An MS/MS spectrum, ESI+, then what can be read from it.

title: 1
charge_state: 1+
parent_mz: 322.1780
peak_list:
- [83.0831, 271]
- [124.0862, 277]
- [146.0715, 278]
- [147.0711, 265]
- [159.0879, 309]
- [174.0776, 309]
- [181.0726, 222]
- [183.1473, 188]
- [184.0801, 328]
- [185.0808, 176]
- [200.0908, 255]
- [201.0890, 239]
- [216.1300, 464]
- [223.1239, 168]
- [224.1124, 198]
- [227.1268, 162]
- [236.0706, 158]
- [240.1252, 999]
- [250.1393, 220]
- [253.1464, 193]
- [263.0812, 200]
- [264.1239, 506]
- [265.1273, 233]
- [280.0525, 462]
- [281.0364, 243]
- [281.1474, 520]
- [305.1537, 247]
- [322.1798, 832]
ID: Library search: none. No formula scored well. By mass alone: 146.0715 C8H8N3+. Observed at 0.7 min.

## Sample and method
Source: Mus musculus
Method: lipidomics CSH positive MS/MS
Material: gastric corpus isolated glands
Project: Metabolomics Workbench ST000354 - GNPS - Metabolite comparison of mouse gastric tissue and glands
